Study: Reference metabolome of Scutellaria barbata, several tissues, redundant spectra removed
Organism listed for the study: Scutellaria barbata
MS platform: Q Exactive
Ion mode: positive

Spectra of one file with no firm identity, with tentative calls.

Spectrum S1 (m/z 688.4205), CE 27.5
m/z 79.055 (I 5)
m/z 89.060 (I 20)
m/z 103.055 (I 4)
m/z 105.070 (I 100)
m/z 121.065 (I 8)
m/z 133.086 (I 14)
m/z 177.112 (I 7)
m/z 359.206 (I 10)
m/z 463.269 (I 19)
Small ions: 133.086 C6H13O3+, 121.065 C8H9O+, 105.070 C8H9+, 89.060 C4H9O2+.

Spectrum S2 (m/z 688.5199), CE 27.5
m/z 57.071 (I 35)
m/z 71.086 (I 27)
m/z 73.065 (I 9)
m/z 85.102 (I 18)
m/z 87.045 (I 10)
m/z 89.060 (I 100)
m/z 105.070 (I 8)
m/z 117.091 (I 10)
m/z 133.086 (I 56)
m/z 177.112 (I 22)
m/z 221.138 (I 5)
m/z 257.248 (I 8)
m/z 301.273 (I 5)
Main product ions: 133.086 C6H13O3+, 89.060 C4H9O2+, 71.086 C5H11+, 57.071 C4H9+. Tentatively CCCCCCCCCCCCOCCOCCOCCOCCOCCOCCOCCOCCOCCOCCOCCO or a related isomer (C34H70O12, [M+NH4]+). Likely class: Organooxygen compounds. Confidence 0.56.
Structure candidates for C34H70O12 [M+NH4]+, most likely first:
CCCCCCCCCCCCOCCOCCOCCOCCOCCOCCOCCOCCOCCOCCOCCO 0.56
something else 0.44

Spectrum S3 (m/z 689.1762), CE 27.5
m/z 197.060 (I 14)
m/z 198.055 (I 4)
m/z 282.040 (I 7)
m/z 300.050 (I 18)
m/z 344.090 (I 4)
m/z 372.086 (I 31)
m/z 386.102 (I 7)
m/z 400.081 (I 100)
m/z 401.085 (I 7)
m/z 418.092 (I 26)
Tentative formulas, best first: C38H29N2O11+ 0.23.

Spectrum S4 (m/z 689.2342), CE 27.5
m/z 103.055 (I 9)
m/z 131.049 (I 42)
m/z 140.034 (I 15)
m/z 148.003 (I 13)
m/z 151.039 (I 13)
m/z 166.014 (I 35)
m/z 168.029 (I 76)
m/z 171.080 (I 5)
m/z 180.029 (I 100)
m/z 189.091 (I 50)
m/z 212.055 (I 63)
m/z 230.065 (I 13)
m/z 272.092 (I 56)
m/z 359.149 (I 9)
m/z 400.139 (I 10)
Tentative formulas, best first: C36H37N2O12+ 0.30. Small ions: 140.034 C6H6NO3+, 103.055 C8H7+.

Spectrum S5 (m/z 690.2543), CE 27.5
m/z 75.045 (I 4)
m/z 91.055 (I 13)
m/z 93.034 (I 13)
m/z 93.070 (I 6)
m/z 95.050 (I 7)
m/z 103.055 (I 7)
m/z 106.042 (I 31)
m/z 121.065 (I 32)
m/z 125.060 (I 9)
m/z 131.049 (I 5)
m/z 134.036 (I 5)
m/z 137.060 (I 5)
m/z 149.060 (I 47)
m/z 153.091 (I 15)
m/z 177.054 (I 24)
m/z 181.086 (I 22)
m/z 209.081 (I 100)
Tentative formulas, best first: C37H40NO12+ 0.57. Under C37H40NO12+: fragments: 209.081 C11H13O4+, 149.060 C9H9O2+, 121.065 C8H9O+.

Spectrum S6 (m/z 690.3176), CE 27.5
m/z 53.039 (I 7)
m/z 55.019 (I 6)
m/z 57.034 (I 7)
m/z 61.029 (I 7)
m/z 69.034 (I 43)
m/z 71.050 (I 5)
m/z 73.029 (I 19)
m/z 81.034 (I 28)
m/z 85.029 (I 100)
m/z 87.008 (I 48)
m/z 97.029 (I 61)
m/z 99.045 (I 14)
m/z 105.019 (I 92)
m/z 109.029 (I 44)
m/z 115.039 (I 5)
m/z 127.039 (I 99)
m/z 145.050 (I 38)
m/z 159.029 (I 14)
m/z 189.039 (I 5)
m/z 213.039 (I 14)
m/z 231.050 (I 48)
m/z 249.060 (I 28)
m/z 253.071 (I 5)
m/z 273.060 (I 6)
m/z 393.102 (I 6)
Assigned ions: 127.039 C6H7O3+, 105.019 C3H5O4+, 85.029 C4H5O2+. Ion C28H52NO18+, likely [M+NH4]+ of C28H48O18; structure open. Confidence 0.83.

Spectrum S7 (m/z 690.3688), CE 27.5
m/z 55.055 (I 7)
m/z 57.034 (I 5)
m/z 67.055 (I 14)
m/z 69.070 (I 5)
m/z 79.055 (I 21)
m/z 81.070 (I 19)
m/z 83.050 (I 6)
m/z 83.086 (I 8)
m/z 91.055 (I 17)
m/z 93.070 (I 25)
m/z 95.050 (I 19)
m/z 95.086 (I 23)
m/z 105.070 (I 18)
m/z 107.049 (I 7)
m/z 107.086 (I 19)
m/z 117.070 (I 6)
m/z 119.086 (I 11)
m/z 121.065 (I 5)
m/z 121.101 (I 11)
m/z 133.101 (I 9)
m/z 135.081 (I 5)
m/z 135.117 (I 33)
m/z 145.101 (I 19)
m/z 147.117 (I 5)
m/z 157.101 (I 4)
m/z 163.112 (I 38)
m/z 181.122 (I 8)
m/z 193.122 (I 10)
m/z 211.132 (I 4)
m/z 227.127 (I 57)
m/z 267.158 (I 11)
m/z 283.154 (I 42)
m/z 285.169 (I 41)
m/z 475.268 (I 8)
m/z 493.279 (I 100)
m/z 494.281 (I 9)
Fragments: 493.279 C27H41O8+, 285.169 C15H25O5+, 283.154 C15H23O5+, 227.127 C12H19O4+. A weak lead: MGDG 24:5;O4, C33H52O14, [M+NH4]+. Confidence 0.51.

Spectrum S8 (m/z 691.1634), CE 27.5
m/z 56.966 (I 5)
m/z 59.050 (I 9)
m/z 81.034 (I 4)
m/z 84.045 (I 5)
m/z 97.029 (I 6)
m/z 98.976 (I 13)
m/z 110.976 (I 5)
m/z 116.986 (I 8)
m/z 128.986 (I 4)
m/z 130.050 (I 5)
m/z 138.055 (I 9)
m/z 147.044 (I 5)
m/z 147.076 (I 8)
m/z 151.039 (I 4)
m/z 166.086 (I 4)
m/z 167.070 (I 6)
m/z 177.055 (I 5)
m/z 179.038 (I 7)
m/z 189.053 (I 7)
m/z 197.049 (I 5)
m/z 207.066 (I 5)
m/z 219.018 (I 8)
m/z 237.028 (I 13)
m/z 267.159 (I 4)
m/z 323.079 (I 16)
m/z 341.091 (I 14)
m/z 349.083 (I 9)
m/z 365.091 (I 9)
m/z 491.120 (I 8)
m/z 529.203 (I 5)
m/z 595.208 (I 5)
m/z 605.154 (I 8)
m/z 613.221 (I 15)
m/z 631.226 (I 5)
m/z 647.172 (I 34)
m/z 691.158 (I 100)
Small ions: 147.076 C5H11N2O3+, 138.055 C7H8NO2+, 130.050 C5H8NO3+, 97.029 C5H5O2+, 84.045 C4H6NO+.

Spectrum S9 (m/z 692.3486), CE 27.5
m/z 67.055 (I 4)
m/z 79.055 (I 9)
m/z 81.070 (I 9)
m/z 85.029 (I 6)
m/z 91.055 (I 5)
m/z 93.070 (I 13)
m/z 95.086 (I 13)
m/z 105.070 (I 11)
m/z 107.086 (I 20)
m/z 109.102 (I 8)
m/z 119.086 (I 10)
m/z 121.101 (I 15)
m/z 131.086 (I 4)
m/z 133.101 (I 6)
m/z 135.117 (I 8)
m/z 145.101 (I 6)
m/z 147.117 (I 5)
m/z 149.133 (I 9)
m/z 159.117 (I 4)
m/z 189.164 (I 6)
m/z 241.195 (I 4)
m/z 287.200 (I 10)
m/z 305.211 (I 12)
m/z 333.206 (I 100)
Fragment formulas: 333.206 C20H29O4+, 121.101 C9H13+, 107.086 C8H11+, 95.086 C7H11+. Tentative composition C32H54NO15+. Confidence 0.63.

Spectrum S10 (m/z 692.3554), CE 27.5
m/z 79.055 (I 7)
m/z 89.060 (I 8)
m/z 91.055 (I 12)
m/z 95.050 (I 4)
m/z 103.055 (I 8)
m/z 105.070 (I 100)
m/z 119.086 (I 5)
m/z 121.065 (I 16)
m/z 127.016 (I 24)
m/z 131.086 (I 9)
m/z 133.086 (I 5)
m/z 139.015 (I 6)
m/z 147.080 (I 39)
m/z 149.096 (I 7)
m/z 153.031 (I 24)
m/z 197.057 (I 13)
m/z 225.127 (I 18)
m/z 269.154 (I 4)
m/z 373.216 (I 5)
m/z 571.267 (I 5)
Tentative formulas, best first: C36H55NO10P+ 0.13. Small ions: 149.096 C10H13O+, 131.086 C10H11+, 121.065 C8H9O+, 105.070 C8H9+, 103.055 C8H7+, 91.055 C7H7+, 89.060 C4H9O2+, 79.055 C6H7+.

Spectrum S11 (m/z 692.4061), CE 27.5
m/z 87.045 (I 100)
Tentative composition C30H62NO16+. Likely class: Carboxylic acids and derivatives. Confidence 0.81.

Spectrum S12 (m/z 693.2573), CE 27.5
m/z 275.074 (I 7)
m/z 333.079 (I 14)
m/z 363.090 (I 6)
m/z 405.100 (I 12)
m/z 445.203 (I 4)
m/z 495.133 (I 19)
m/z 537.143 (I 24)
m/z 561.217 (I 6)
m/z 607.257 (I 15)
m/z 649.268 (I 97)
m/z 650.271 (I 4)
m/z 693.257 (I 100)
Fragment formulas: 649.268 C27H46NaO16+, 607.257 C25H44NaO15+, 537.143 C19H30NaO16+, 495.133 C17H28NaO15+, 405.100 C14H22NaO12+, 333.079 C11H18NaO10+. Ion C28H46NaO18+, likely [M+Na]+ of C28H46O18; structure open. Likely class: Organooxygen compounds. Confidence 0.87.

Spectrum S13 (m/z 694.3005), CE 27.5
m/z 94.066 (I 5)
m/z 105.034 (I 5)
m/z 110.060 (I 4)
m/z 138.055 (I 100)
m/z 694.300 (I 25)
Tentative formulas, best first: C41H44NO9+ 0.47. Small ions: 138.055 C7H8NO2+, 94.066 C6H8N+.

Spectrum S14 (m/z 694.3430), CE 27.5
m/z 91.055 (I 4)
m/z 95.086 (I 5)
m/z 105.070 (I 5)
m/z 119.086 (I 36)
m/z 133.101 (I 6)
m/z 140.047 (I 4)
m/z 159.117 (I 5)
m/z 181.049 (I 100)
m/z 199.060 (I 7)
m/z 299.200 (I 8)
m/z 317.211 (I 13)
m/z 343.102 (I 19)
Main product ions: 343.102 C15H19O9+, 317.211 C20H29O3+, 299.200 C20H27O2+, 199.060 C9H11O5+, 181.049 C9H9O4+, 119.086 C9H11+. Ion C35H52NO13+, likely [M+NH4]+ of C35H48O13; structure open. Confidence 0.80.

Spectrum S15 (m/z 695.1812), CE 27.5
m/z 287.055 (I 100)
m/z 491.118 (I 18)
Fragment formulas: 491.118 C23H23O12+, 287.055 C15H11O6+. Tentative composition C31H35O18+. Likely class: Flavonoids. Confidence 0.86.
Structure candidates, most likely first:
Cyanidin 3,5-di-(6-acetylglucoside), CC(=O)OCC1OC(Oc2cc3c(OC4OC(COC(C)=O)C(O)C(O)C4O)cc(O)cc3[o+]c2-c2ccc(O)c(O)c2)C(O)C(O)C1O as [M]+ 0.14
CC(=O)OCC1OC(OC2C(Oc3cc(O)c4c(=O)cc(-c5ccc(O)cc5)oc4c3O)OC(COC(C)=O)C(O)C2O)C(O)C(O)C1O as [M+H]+ 0.06
something else 0.80
